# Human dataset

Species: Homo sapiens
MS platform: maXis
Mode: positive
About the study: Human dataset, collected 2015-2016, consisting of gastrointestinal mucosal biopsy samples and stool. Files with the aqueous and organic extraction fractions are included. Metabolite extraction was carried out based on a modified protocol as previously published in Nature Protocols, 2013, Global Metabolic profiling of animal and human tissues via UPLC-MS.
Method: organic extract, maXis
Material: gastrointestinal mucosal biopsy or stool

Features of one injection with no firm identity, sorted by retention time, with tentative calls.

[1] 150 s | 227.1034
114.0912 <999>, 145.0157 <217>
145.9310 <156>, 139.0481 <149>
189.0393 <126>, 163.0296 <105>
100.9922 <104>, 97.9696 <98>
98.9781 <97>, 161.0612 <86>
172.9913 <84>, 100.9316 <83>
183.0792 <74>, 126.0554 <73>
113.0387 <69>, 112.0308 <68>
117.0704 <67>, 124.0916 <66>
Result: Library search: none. No formula scored well. Low-mass fragments fit 126.0554 C6H8NO2+, 117.0704 C9H9+.

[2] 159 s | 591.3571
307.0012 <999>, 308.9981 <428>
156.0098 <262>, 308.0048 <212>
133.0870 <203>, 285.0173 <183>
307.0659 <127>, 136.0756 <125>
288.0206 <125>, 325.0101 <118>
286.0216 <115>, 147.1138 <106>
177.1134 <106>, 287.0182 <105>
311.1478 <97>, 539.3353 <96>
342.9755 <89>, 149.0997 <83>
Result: Best ion formula, uncertain: C26H55O14+. This spectrum alone may not be enough to confirm it.

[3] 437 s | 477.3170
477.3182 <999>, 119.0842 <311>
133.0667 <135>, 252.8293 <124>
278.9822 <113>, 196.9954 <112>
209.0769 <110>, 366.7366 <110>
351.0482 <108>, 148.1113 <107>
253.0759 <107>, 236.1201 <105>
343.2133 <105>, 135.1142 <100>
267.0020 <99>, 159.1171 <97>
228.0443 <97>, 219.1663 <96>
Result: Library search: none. No formula scored well. Low-mass fragments fit 159.1171 C12H15+.

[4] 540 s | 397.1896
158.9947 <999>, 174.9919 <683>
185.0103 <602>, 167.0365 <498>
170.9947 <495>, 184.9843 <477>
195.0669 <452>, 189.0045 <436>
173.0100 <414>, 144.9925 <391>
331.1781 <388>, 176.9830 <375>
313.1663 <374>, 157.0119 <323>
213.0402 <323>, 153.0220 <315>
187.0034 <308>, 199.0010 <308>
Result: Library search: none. No formula scored well.

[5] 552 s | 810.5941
184.0731 <999> (C5H15NO4P+), 146.9818 <212>
808.5768 <127>, 626.5203 <108> (C37H73NO4P+)
185.0762 <87>, 810.6025 <78> (precursor)
627.5255 <68>, 749.5051 <58>
750.5121 <46>, 625.5144 <43>
603.5289 <41>
Result: Ion C46H85NO8P+, likely [M+H]+ of C46H84NO8P; structure open. This scan alone may not settle the call. Confidence 0.88.

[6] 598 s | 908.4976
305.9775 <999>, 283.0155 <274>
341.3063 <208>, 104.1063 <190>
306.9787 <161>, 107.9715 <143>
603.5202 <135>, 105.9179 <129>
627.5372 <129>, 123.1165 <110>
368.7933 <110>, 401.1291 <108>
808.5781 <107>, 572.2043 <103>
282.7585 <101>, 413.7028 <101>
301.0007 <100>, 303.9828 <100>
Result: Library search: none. No formula scored well. Low-mass fragments fit 123.1165 C9H15+, 104.1063 C5H14NO+.

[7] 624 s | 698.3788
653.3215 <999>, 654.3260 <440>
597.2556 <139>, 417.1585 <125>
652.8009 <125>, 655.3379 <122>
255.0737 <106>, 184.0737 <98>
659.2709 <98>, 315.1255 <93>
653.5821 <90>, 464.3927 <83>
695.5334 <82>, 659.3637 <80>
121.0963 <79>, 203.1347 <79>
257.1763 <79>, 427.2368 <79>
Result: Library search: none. No formula scored well. Mass differences fit C2H7N to 653.3215. Low-mass fragments fit 121.0963 C4H13N2O2+.
